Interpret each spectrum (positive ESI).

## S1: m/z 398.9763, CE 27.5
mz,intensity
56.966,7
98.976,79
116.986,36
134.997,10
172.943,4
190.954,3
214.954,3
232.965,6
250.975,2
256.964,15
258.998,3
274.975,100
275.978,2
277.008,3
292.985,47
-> Likely inorganic or metal-containing ion. Estimated probability 0.80.

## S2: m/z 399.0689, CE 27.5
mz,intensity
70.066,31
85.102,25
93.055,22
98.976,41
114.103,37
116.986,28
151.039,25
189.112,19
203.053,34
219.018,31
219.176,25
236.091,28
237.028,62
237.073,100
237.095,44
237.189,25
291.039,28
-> Fragments with one fitting formula: 93.055 C3H9O3+, 85.102 C6H13+. Formula: undetermined. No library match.

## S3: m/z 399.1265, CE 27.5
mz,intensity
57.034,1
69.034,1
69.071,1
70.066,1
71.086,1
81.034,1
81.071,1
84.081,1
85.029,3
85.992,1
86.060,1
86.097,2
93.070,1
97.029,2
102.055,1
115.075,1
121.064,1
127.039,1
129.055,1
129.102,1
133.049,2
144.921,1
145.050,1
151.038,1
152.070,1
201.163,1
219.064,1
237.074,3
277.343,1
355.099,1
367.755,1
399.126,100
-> Neutral losses: C6H10O5 to 237.074, C6H12O6 to 219.064. Fragments with one fitting formula: 152.070 C8H10NO2+, 145.050 C6H9O4+, 129.102 C6H13N2O+, 127.039 C6H7O3+, 102.055 C4H8NO2+, 97.029 C5H5O2+, 93.070 C7H9+, 86.097 C5H12N+, 86.060 C4H8NO+, 85.029 C4H5O2+, 84.081 C5H10N+, 71.086 C5H11+. Candidate ion formulas, none certain: C14H19N6O8+ (score 0.11, explains 71%). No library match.

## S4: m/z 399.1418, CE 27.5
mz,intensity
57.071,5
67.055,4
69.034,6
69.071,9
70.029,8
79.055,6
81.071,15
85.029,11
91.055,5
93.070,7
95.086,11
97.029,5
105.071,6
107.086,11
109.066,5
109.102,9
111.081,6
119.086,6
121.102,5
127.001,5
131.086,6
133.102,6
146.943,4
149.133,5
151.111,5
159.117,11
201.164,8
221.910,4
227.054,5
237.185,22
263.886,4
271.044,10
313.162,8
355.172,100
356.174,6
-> Tentative composition C20H24NaO7+.

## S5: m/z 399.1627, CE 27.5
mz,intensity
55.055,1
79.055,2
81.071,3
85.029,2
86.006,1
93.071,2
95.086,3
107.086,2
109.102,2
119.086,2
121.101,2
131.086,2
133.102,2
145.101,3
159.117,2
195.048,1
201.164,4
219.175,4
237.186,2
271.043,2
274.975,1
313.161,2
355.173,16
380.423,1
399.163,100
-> Neutral losses: CO2 to 355.173. Fragments with one fitting formula: 159.117 C12H15+, 145.101 C11H13+, 133.102 C10H13+, 131.086 C10H11+, 121.101 C9H13+, 119.086 C9H11+, 109.102 C8H13+, 107.086 C8H11+, 85.029 C4H5O2+, 79.055 C6H7+. Candidate ion formulas, none certain: C17H28NaO9+ (score 0.39, explains 77%); C23H27O4S+ (score 0.19, explains 77%). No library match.

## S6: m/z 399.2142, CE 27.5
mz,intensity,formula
357.203,100,C20H30NaO4+ (loss of C2H2O)
358.207,6,
399.214,12,C22H32NaO5+ (precursor)
-> Tentative composition C22H32NaO5+. Estimated probability 0.89.

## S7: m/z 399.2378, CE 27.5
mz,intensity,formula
67.055,14,C5H7+
69.034,24,C4H5O+
79.055,19,C6H7+
81.071,32,C6H9+
85.029,58,C4H5O2+
91.055,22,C7H7+
93.070,26,C7H9+
95.086,37,C7H11+
97.029,14,C5H5O2+
105.070,39,C8H9+
107.086,43,C8H11+
109.102,17,C8H13+
117.070,11,C9H9+
119.086,42,C9H11+
121.102,21,C9H13+
127.039,17,C6H7O3+
131.086,31,C10H11+
133.101,20,C10H13+
135.117,14,C10H15+
145.049,14,C6H9O4+
145.101,56,C11H13+
147.117,25,C11H15+
157.101,11,C12H13+
159.117,45,C12H15+
161.133,29,C12H17+
167.034,11,C8H7O4+
173.133,17,C13H17+
201.164,100,C15H21+ (loss of C6H14O7)
219.174,79,C15H23O+ (loss of C6H12O6)
237.185,37,C15H25O2+ (loss of C6H10O5)
247.169,19,C16H23O2+ (loss of C5H12O5)
285.185,10,C19H25O2+ (loss of C2H10O5)
345.208,15,
363.217,20,C21H31O5+ (loss of 2 H2O)
381.228,12,C21H33O6+ (loss of H2O)
399.236,14,C21H35O7+ (precursor)
-> Ion C21H35O7+, likely [M+H]+ of C21H34O7; structure open. Estimated probability 0.73.

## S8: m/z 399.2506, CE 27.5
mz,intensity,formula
55.055,1,C4H7+
67.055,5,C5H7+
69.071,1,C5H9+
72.045,2,
81.071,5,C6H9+
87.045,1,C4H7O2+
88.022,1,
93.071,1,C7H9+
95.086,4,C7H11+
109.102,2,C8H13+
123.117,1,C9H15+
137.060,10,C8H9O2+
137.133,1,C10H17+
151.075,1,C9H11O2+
163.076,2,C10H11O2+
177.091,6,C11H13O2+
183.013,1,
185.030,1,
191.107,1,C12H15O2+
203.111,1,
205.123,1,C13H17O2+ (loss of C10H19NaO2)
212.017,1,
213.025,1,
219.102,1,C13H15O3+ (loss of C10H21NaO)
250.124,1,
286.270,1,
353.180,4,
357.278,5,
371.192,9,
371.234,1,
372.194,1,
376.198,1,
389.936,1,
394.207,2,
399.251,100,C23H36NaO4+ (precursor)
-> Tentative composition C23H36NaO4+. Estimated probability 0.51.

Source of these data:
Organism listed for the study: Ardisia japonica
Acquired on: Q Exactive
Title: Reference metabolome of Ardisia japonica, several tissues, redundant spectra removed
